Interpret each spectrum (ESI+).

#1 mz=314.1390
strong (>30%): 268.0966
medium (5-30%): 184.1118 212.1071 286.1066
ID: [M+H]+ of C18H19NO4; best candidate, uncertain: Coumarin 314, CCOC(=O)c1cc2cc3c4c(c2oc1=O)CCCN4CCC3. Confidence 0.52. It comes off at 8.5 min.
Candidates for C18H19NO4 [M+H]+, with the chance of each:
- Coumarin 314, CCOC(=O)c1cc2cc3c4c(c2oc1=O)CCCN4CCC3 0.52
- not listed 0.48
Peaks:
- 184.1118 C13H14N+
- 212.1071 C14H14NO+
- 268.0966 C16H14NO3+ (C2H6O lost)
- 286.1066 C16H16NO4+ (C2H4 lost)

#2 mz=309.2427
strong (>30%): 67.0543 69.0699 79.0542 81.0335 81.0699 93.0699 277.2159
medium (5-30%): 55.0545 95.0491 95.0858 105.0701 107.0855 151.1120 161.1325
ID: Probably FA 18:3;O methyl ester, C19H32O3, as [M+H]+. Confidence 0.74. It comes off at 8.5 min.
Peaks:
- 55.0545 C4H7+
- 67.0543 C5H7+
- 69.0699 C5H9+
- 79.0542 C6H7+
- 81.0335 C5H5O+
- 81.0699 C6H9+
- 93.0699 C7H9+
- 95.0491 C6H7O+
- 95.0858 C7H11+
- 105.0701 C8H9+
- 107.0855 C8H11+
- 151.1120 C10H15O+
- 161.1325 C12H17+
- 277.2159 C18H29O2+ (CH4O lost)

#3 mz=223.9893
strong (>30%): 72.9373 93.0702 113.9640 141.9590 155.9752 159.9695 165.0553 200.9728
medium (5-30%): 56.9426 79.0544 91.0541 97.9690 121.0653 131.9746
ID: Reads as inorganic or metal-containing ion. Confidence 0.80. It comes off at 8.5 min.

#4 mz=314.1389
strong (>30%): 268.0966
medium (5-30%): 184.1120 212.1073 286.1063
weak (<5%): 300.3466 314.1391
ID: [M+H]+ of C18H19NO4; best candidate, uncertain: Coumarin 314, CCOC(=O)c1cc2cc3c4c(c2oc1=O)CCCN4CCC3. Confidence 0.52. It comes off at 8.6 min.
Candidates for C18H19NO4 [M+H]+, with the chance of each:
- Coumarin 314, CCOC(=O)c1cc2cc3c4c(c2oc1=O)CCCN4CCC3 0.52
- not listed 0.48
Peaks:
- 184.1120 C13H14N+
- 212.1073 C14H14NO+
- 268.0966 C16H14NO3+ (C2H6O lost)
- 286.1063 C16H16NO4+ (C2H4 lost)
- 314.1391 precursor

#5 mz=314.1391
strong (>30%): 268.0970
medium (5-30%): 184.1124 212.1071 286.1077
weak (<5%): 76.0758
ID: [M+H]+ of C18H19NO4; best candidate, uncertain: Coumarin 314, CCOC(=O)c1cc2cc3c4c(c2oc1=O)CCCN4CCC3. Confidence 0.52. It comes off at 8.6 min.
Candidates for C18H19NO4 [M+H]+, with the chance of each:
- Coumarin 314, CCOC(=O)c1cc2cc3c4c(c2oc1=O)CCCN4CCC3 0.52
- not listed 0.48
Peaks:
- 184.1124 C13H14N+
- 212.1071 C14H14NO+
- 268.0970 C16H14NO3+ (C2H6O lost)
- 286.1077 C16H16NO4+ (C2H4 lost)

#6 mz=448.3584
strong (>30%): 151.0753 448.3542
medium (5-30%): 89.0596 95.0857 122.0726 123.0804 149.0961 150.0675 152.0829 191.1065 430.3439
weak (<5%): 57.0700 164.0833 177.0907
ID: Fragments with one fitting formula: 95.0857 C7H11+, 89.0596 C4H9O2+. Formula: undetermined. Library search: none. It comes off at 8.5 min.

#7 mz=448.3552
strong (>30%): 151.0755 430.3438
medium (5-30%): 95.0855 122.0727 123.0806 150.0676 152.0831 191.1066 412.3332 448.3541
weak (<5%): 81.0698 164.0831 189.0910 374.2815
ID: Ion formula probably C28H47O4+. What was isolated is the M+1 isotope of that ion. Confidence 0.52. It comes off at 8.6 min.

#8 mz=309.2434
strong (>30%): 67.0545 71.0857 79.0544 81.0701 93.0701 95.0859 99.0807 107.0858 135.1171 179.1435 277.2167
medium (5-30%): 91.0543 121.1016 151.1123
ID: Tentatively the lipid FA 18:3;O methyl ester (C19H32O3, [M+H]+). Confidence 0.65. It comes off at 8.4 min.
Peaks:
- 67.0545 C5H7+
- 71.0857 C5H11+
- 79.0544 C6H7+
- 81.0701 C6H9+
- 91.0543 C7H7+
- 93.0701 C7H9+
- 95.0859 C7H11+
- 99.0807 C6H11O+
- 107.0858 C8H11+
- 121.1016 C9H13+
- 135.1171 C10H15+
- 151.1123 C10H15O+
- 179.1435 C12H19O+
- 277.2167 C18H29O2+ (CH4O lost)

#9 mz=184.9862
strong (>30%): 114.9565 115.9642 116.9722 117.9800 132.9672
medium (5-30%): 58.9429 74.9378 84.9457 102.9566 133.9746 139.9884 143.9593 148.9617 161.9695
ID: Reads as inorganic or metal-containing ion. Confidence 0.80. It comes off at 8.4 min.

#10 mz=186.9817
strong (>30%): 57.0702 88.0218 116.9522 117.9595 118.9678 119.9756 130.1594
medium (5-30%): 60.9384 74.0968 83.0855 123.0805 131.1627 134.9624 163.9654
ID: Reads as inorganic or metal-containing ion. Confidence 0.80. It comes off at 8.4 min.

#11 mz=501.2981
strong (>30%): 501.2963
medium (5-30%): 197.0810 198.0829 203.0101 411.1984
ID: Ion formula probably C24H47NaO7P+. This ion alone may not settle the call. It comes off at 8.5 min.

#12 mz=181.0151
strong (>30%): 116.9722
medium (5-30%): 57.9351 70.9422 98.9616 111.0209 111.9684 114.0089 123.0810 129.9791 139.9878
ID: Reads as inorganic or metal-containing ion. Confidence 0.80. It comes off at 8.4 min.

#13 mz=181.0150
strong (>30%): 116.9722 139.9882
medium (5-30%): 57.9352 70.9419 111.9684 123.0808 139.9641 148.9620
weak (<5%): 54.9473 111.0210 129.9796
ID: Reads as inorganic or metal-containing ion. Confidence 0.80. It comes off at 8.4 min.

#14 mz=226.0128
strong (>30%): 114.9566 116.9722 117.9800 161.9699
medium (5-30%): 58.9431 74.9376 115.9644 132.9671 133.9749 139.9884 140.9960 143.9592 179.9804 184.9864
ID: Reads as inorganic or metal-containing ion. Confidence 0.80. It comes off at 8.4 min.

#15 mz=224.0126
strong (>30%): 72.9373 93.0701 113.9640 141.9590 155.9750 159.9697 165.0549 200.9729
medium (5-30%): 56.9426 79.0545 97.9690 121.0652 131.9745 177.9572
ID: Reads as inorganic or metal-containing ion. Confidence 0.80. It comes off at 8.5 min.

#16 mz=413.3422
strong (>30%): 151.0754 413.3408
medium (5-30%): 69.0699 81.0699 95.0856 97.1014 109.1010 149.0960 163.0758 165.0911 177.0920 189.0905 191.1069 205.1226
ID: Tentatively CC(C)=CCCC(C)CCCC(C)=CCCC1(C)CCc2cc(O)c(C)c(C)c2O1 or a related isomer (C28H44O2, [M+H]+). Class: Prenol lipids. Confidence 0.52. It comes off at 8.6 min.
Candidates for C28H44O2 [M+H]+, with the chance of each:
- CC(C)=CCCC(C)CCCC(C)=CCCC1(C)CCc2cc(O)c(C)c(C)c2O1 0.37
- CC(=CCCC1(C)CCc2c(C)c(O)cc(C)c2O1)CCC=C(C)CCCC(C)C 0.20
- C=CC(C(C)CCC=C(C)CCCC(C)C)C1(C)CCc2c(C)c(O)cc(C)c2O1 0.03
- not listed 0.40
Peaks:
- 69.0699 C5H9+
- 81.0699 C6H9+
- 95.0856 C7H11+
- 97.1014 C7H13+
- 109.1010 C8H13+
- 149.0960 C10H13O+
- 151.0754 C9H11O2+
- 163.0758 C10H11O2+
- 165.0911 C10H13O2+
- 177.0920 C11H13O2+
- 189.0905 C12H13O2+
- 191.1069 C12H15O2+
- 205.1226 C13H17O2+
- 413.3408 precursor

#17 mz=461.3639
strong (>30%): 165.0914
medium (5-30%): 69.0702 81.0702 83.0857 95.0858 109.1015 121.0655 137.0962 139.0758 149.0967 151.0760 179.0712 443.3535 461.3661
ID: Ion formula probably C29H49O4+. This scan alone may not settle the call. Confidence 0.87. It comes off at 8.4 min.
Peaks:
- 69.0702 C5H9+
- 81.0702 C6H9+
- 83.0857 C6H11+
- 95.0858 C7H11+
- 109.1015 C8H13+
- 121.0655 C8H9O+
- 137.0962 C9H13O+
- 139.0758 C8H11O2+
- 149.0967 C10H13O+
- 151.0760 C9H11O2+
- 165.0914 C10H13O2+
- 179.0712 C10H11O3+
- 443.3535 C29H47O3+ (H2O lost)
- 461.3661 precursor

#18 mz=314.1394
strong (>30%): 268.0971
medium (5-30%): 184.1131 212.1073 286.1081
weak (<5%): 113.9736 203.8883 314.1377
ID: [M+H]+ of C18H19NO4; best candidate, uncertain: Coumarin 314, CCOC(=O)c1cc2cc3c4c(c2oc1=O)CCCN4CCC3. Class: Coumarins and derivatives. Confidence 0.52. It comes off at 8.4 min.
Candidates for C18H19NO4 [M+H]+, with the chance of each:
- Coumarin 314, CCOC(=O)c1cc2cc3c4c(c2oc1=O)CCCN4CCC3 0.52
- not listed 0.48
Peaks:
- 184.1131 C13H14N+
- 212.1073 C14H14NO+
- 268.0971 C16H14NO3+ (C2H6O lost)
- 286.1081 C16H16NO4+ (C2H4 lost)
- 314.1377 precursor

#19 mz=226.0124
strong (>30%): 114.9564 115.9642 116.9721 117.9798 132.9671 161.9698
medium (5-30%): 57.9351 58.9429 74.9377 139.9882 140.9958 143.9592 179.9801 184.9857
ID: Reads as inorganic or metal-containing ion. Confidence 0.80. It comes off at 8.6 min.

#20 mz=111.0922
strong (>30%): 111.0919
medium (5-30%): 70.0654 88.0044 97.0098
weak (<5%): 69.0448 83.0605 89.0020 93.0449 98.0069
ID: Ion formula C6H11N2+; adduct and structure open. It comes off at 8.5 min.

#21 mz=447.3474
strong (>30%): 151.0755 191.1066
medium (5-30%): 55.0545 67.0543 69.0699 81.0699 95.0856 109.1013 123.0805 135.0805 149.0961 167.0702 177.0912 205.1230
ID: Tentatively 13'-Carboxy-gamma-tocopherol, Cc1c(O)cc2c(c1C)OC(C)(CCCC(C)CCCC(C)CCCC(C)C(=O)O)CC2 or a related isomer (C28H46O4, [M+H]+). Class: Prenol lipids. Confidence 0.56. It comes off at 8.6 min.
Candidates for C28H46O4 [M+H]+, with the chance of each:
- 13'-Carboxy-gamma-tocopherol, Cc1c(O)cc2c(c1C)OC(C)(CCCC(C)CCCC(C)CCCC(C)C(=O)O)CC2 0.56
- CC1=C(C)C(=O)C(CCC(C)CCCC(C)CCCC(C)CCCC(C)C(=O)O)=CC1=O 0.07
- COc1cc(C)c2c(c1)CCC(C)(CCCC(C)CCCC(C)CCCC(C)C(=O)O)O2 0.03
- not listed 0.34
Peaks:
- 55.0545 C4H7+
- 67.0543 C5H7+
- 69.0699 C5H9+
- 81.0699 C6H9+
- 95.0856 C7H11+
- 109.1013 C8H13+
- 123.0805 C8H11O+
- 135.0805 C9H11O+
- 149.0961 C10H13O+
- 151.0755 C9H11O2+
- 167.0702 C9H11O3+
- 177.0912 C11H13O2+
- 191.1066 C12H15O2+
- 205.1230 C13H17O2+

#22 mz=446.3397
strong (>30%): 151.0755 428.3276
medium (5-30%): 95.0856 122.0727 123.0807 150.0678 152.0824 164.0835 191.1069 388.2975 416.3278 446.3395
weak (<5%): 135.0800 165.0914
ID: Losses from the precursor: H2O to 428.3276. Ranked ion formulas (unconfirmed): C26H44N3O3+ 0.89. Top candidate: [M+H]+ of C26H43N3O3. Under C26H44N3O3+: peaks explained: 428.3276 C26H42N3O2+, 416.3278 C25H42N3O2+, 388.2975 C23H38N3O2+, 191.1069 C12H15O2+, 165.0914 C10H13O2+, 152.0824 C7H10N3O+, 151.0755 C9H11O2+, 135.0800 C9H11O+, 123.0807 C8H11O+, 95.0856 C7H11+. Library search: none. It comes off at 8.6 min.

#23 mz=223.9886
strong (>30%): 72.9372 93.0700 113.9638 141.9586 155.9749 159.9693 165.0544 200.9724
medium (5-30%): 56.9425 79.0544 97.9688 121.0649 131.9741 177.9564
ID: Reads as inorganic or metal-containing ion. Confidence 0.80. It comes off at 8.7 min.

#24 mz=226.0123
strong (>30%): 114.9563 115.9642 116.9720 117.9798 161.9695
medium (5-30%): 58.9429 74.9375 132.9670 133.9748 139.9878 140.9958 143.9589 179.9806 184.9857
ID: Reads as inorganic or metal-containing ion. Confidence 0.80. It comes off at 8.7 min.

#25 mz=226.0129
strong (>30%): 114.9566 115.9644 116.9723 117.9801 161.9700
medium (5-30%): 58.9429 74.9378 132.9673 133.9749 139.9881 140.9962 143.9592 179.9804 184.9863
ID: Reads as inorganic or metal-containing ion. Confidence 0.80. It comes off at 8.4 min.

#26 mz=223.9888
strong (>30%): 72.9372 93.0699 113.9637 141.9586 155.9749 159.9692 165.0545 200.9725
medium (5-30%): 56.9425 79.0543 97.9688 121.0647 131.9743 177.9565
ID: Reads as inorganic or metal-containing ion. Confidence 0.80. It comes off at 8.6 min.

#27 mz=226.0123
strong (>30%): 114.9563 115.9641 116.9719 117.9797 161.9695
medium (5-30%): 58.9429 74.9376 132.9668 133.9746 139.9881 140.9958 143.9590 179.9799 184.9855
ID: Reads as inorganic or metal-containing ion. Confidence 0.80. It comes off at 8.5 min.

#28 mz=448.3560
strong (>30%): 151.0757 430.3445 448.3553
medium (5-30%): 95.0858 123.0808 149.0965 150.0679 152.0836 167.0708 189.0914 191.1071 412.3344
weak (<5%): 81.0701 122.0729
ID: Losses from the precursor: H2O to 430.3445, 2 H2O to 412.3344. Ranked ion formulas (unconfirmed): C26H46N3O3+ 0.73. Top candidate: [M+H]+ of C26H45N3O3. Under C26H46N3O3+: fragments: 430.3445 C26H44N3O2+, 412.3344 C26H42N3O+, 191.1071 C12H15O2+, 189.0914 C12H13O2+, 167.0708 C9H11O3+, 151.0757 C9H11O2+, 149.0965 C10H13O+, 123.0808 C8H11O+, 95.0858 C7H11+, 81.0701 C6H9+. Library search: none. It comes off at 8.4 min.

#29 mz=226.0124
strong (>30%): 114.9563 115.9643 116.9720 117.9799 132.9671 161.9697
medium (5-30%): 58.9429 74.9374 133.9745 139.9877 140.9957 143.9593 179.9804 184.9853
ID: Reads as inorganic or metal-containing ion. Confidence 0.80. It comes off at 8.6 min.

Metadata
Sample origin: Mus musculus
Instrument: Q Exactive
Dataset: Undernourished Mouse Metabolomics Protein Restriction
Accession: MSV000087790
